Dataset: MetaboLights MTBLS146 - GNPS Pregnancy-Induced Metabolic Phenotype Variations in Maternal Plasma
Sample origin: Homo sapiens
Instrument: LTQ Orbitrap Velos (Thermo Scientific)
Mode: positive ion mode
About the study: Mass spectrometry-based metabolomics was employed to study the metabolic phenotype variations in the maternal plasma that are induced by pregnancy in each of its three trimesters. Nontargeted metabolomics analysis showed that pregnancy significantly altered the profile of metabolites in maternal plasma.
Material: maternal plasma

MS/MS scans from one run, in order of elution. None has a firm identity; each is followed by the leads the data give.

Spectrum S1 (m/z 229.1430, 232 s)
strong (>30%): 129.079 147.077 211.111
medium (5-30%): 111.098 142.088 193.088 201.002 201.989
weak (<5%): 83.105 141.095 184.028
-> Tentative composition C12H21O4+. This scan alone may not settle the call. Some main peaks are unassigned, so the spectrum may be mixed.

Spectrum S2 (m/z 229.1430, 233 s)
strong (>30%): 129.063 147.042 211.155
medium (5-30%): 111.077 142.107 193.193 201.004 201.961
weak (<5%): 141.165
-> Tentative composition C12H21O4+. This scan alone may not settle the call. Some main peaks are unassigned, so the spectrum may be mixed.

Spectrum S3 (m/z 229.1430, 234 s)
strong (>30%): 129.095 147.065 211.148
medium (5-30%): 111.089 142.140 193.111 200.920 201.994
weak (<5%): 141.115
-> Tentative composition C12H21O4+. This scan alone may not settle the call. Some main peaks are unassigned, so the spectrum may be mixed.

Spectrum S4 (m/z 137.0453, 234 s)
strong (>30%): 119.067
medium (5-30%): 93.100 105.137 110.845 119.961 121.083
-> Tentative composition C4H9O5+. This scan alone may not settle the call. Some main peaks are unassigned, so the spectrum may be mixed.

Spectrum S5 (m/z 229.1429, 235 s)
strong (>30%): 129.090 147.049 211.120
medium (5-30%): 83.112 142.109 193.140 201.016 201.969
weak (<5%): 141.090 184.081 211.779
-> Tentative composition C12H21O4+. This scan alone may not settle the call. Some main peaks are unassigned, so the spectrum may be mixed.

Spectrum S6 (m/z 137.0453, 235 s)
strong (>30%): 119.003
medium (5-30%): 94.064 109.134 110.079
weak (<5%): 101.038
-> Tentative composition C5H5N4O+. This scan alone may not settle the call. Some main peaks are unassigned, so the spectrum may be mixed.

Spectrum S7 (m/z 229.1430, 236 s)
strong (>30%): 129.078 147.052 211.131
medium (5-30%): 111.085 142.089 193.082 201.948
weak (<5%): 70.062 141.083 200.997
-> Neutral losses: H2O to 211.131. Tentative composition C12H21O4+. This scan alone may not settle the call. Some main peaks are unassigned, so the spectrum may be mixed.

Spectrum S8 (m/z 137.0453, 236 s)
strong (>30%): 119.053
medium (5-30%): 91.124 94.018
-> Tentative composition C4H9O5+. This scan alone may not settle the call. Some main peaks are unassigned, so the spectrum may be mixed.

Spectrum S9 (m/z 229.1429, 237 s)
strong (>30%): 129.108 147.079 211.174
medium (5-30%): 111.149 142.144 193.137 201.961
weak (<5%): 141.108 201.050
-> Tentative composition C12H21O4+. This scan alone may not settle the call. Some main peaks are unassigned, so the spectrum may be mixed.

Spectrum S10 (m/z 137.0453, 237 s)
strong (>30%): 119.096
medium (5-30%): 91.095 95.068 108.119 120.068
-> Tentative composition C5H5N4O+. This scan alone may not settle the call. Some main peaks are unassigned, so the spectrum may be mixed.

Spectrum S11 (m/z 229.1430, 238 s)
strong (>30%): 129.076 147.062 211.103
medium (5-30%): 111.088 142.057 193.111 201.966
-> Tentative composition C12H21O4+. This scan alone may not settle the call. Some main peaks are unassigned, so the spectrum may be mixed.

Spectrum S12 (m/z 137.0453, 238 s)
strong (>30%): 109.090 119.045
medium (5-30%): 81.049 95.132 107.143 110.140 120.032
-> Tentative composition C4H9O5+. This scan alone may not settle the call. Some main peaks are unassigned, so the spectrum may be mixed.

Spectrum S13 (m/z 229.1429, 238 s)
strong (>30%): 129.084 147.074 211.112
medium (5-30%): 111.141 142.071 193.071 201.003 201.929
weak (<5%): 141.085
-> Tentative composition C12H21O4+. This scan alone may not settle the call. Some main peaks are unassigned, so the spectrum may be mixed.

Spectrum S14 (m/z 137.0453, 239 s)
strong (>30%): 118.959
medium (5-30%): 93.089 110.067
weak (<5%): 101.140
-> Tentative composition C5H5N4O+. This scan alone may not settle the call. Some main peaks are unassigned, so the spectrum may be mixed.

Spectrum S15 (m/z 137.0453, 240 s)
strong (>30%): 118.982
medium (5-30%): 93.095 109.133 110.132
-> Tentative composition C4H9O5+. This scan alone may not settle the call. Some main peaks are unassigned, so the spectrum may be mixed.

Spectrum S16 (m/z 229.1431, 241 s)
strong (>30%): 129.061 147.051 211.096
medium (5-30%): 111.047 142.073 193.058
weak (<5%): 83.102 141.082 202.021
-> Tentative composition C12H21O4+. This scan alone may not settle the call. Some main peaks are unassigned, so the spectrum may be mixed.

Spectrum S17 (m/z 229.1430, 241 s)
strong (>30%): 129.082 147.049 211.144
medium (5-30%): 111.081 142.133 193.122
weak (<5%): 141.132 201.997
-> Neutral losses: 2 H2O to 193.122. Tentative composition C12H21O4+. This scan alone may not settle the call. Some main peaks are unassigned, so the spectrum may be mixed.

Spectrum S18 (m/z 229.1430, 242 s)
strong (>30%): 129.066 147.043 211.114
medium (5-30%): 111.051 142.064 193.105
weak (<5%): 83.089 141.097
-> Tentative composition C12H21O4+. This scan alone may not settle the call. Some main peaks are unassigned, so the spectrum may be mixed.

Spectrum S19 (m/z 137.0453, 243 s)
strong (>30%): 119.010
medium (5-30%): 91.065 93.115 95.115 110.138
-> Tentative composition C4H9O5+. This scan alone may not settle the call. Some main peaks are unassigned, so the spectrum may be mixed.

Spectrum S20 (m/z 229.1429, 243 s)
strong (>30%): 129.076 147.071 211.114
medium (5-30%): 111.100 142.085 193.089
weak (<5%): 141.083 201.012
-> The ion is C12H21O4+. This scan alone may not settle the call. Some main peaks are unassigned, so the spectrum may be mixed.

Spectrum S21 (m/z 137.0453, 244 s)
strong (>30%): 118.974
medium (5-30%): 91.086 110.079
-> Tentative composition C4H9O5+. This scan alone may not settle the call. Some main peaks are unassigned, so the spectrum may be mixed.

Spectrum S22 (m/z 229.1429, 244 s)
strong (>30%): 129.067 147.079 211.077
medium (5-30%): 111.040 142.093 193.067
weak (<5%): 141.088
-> Tentative composition C12H21O4+. This scan alone may not settle the call. Some main peaks are unassigned, so the spectrum may be mixed.

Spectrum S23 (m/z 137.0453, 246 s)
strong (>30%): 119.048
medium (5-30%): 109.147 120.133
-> Tentative composition C4H9O5+. This scan alone may not settle the call. Some main peaks are unassigned, so the spectrum may be mixed.

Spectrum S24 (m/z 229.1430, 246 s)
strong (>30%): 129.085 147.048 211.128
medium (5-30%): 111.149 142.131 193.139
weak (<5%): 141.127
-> Tentative composition C12H21O4+. This scan alone may not settle the call. Some main peaks are unassigned, so the spectrum may be mixed.

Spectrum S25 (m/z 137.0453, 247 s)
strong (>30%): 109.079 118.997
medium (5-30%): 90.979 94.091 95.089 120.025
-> Tentative composition C4H9O5+. This scan alone may not settle the call. Some main peaks are unassigned, so the spectrum may be mixed.

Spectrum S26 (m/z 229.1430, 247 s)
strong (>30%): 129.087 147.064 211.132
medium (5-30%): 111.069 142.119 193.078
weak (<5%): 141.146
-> Neutral losses: H2O to 211.132. Tentative composition C12H21O4+. This scan alone may not settle the call.

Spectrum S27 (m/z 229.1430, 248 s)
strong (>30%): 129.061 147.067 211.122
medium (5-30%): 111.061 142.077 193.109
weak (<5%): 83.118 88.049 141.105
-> Tentative composition C12H21O4+. This scan alone may not settle the call. Some main peaks are unassigned, so the spectrum may be mixed.

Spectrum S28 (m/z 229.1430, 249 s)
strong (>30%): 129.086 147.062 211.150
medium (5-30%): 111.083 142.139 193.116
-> Tentative composition C12H21O4+. This scan alone may not settle the call. Some main peaks are unassigned, so the spectrum may be mixed.

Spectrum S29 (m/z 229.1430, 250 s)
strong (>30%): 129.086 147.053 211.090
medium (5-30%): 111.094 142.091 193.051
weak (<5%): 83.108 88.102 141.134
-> Tentative composition C12H21O4+. This scan alone may not settle the call. Some main peaks are unassigned, so the spectrum may be mixed.
